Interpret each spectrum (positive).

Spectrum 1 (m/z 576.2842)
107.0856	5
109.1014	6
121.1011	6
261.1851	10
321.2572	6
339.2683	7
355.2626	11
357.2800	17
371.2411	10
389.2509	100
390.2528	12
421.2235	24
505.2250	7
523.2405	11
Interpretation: By mass alone: 121.1011 C9H13+, 109.1014 C8H13+, 107.0856 C8H11+. Eluted at 310 s.

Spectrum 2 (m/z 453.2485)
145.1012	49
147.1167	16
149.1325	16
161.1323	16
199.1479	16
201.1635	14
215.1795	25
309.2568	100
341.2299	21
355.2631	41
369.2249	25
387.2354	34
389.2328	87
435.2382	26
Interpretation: Precursor loses H2O to 435.2382, CH2O2 + H2O to 389.2328. Formula candidates: C25H33N4O4+ 0.61. If right, neutral C25H32N4O4, [M+H]+. If C25H33N4O4+: assigned ions: 435.2382 C25H31N4O3+, 389.2328 C24H29N4O+, 309.2568 C23H33+, 215.1795 C16H23+, 201.1635 C15H21+, 199.1479 C15H19+, 161.1323 C12H17+, 149.1325 C11H17+, 147.1167 C11H15+, 145.1012 C11H13+. Eluted at 312 s.

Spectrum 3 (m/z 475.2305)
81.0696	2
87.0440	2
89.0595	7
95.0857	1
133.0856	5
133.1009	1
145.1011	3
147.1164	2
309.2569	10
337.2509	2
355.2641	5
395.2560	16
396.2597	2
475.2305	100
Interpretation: By mass alone: 147.1164 C11H15+, 145.1011 C11H13+, 133.1009 C10H13+, 95.0857 C7H11+, 89.0595 C4H9O2+, 87.0440 C4H7O2+, 81.0696 C6H9+. Formula candidates: C26H35O8+ 0.20. Eluted at 312 s.

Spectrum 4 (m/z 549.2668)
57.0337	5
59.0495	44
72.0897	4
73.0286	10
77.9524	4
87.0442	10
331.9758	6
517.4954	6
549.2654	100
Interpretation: By mass alone: 87.0442 C4H7O2+, 73.0286 C3H5O2+, 59.0495 C3H7O+, 57.0337 C3H5O+. Formula candidates: C22H46O13P+ 0.22; C27H42NaO10+ 0.11. Eluted at 316 s.

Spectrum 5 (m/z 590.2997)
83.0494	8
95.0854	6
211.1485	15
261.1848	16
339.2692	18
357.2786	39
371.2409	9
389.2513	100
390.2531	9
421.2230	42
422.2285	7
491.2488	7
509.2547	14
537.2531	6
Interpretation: By mass alone: 95.0854 C7H11+, 83.0494 C5H7O+. Eluted at 319 s.

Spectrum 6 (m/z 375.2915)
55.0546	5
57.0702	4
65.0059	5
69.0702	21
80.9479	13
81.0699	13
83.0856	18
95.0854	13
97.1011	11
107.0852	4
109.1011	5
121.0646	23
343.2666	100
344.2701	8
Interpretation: Precursor loses CH4O to 343.2666. Formula candidates: C21H43O3S+ 0.65. If right, neutral C21H42O3S, [M+H]+. If C21H43O3S+: main product ions: 343.2666 C20H39O2S+, 121.0646 C8H9O+, 109.1011 C8H13+, 107.0852 C8H11+, 97.1011 C7H13+, 95.0854 C7H11+, 83.0856 C6H11+, 81.0699 C6H9+, 69.0702 C5H9+, 65.0059 CH5OS+, 57.0702 C4H9+, 55.0546 C4H7+. Eluted at 324 s.

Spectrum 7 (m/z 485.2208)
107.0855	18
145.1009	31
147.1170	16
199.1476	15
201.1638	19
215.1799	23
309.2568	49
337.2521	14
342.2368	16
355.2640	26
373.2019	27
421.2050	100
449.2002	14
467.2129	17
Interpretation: Precursor loses 2 H2O to 449.2002, CH2O2 + H2O to 421.2050. By mass alone: 147.1170 C11H15+, 145.1009 C11H13+, 107.0855 C8H11+. Formula candidates: C25H33N4O4S+ 0.15. Eluted at 326 s.

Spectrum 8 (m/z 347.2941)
57.0704	31	C4H9+
71.0860	27	C5H11+
79.0547	27	C6H7+
80.9483	23
81.0702	26	C6H9+
85.1015	20	C6H13+
89.0596	100
93.0698	39	C7H9+
107.0853	33	C8H11+
121.1009	40	C9H13+
135.1166	37	C10H15+
149.1328	25	C11H17+
151.0965	34
347.2931	42	C23H39O2+ (precursor)
Interpretation: Best ion formula, uncertain: C23H39O2+. (p = 0.83). Eluted at 328 s.

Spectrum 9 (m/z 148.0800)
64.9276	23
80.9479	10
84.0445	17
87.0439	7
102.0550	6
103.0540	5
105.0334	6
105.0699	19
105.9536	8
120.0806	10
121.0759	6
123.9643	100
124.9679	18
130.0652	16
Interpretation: Not annotated. Eluted at 334 s.

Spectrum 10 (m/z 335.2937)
69.0701	5	C5H9+
71.0494	5	C4H7O+
80.9481	11
81.0699	7	C6H9+
95.0855	11	C7H11+
109.0644	6	C7H9O+
121.1010	6	C9H13+
123.0807	12	C8H11O+
151.1116	100	C10H15O+
152.1151	5
179.1428	17	C12H19O+
279.2309	9	C18H31O2+ (loss of C4H8)
303.2308	6
335.2947	47	C22H39O2+ (precursor)
Interpretation: Likely formula C22H38O2 ([M+H]+, ion C22H39O2+). (p = 0.73). Eluted at 341 s.

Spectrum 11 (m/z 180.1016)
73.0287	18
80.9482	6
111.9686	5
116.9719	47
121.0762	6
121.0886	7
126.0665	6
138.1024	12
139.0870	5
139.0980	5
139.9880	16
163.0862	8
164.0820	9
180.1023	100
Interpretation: Best ion formula, uncertain: C10H14NO2+. Eluted at 354 s.

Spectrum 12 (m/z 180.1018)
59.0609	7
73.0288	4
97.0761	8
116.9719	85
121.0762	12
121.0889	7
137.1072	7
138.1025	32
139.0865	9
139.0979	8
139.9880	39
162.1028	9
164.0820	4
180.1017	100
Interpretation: Best ion formula, uncertain: C10H14NO2+. Eluted at 442 s.

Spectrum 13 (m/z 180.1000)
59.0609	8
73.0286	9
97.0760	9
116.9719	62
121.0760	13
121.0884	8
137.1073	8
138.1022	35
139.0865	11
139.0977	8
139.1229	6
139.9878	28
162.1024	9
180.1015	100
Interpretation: By mass alone: 139.0977 C6H11N4+, 139.0865 C7H11N2O+, 138.1022 C7H12N3+, 121.0760 C7H9N2+, 73.0286 C3H5O2+, 59.0609 C2H7N2+. Eluted at 457 s.

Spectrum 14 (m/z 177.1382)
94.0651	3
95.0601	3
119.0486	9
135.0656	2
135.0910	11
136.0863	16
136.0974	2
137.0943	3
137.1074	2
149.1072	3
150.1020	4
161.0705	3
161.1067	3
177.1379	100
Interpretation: Best ion formula, uncertain: C11H17N2+. Eluted at 462 s.

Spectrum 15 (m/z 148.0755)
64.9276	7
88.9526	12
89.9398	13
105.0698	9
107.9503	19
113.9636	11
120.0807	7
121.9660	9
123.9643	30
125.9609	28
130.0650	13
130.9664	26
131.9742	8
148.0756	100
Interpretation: Best ion formula, uncertain: C9H10NO+. Much of the strong signal is not assigned to this ion. Eluted at 506 s.

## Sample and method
Source given for the study: environmental samples
MS platform: Q Exactive
Preparation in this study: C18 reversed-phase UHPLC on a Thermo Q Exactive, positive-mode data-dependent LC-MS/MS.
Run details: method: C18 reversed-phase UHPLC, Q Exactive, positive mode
Title: EMP 500 Metabolomics
Keywords: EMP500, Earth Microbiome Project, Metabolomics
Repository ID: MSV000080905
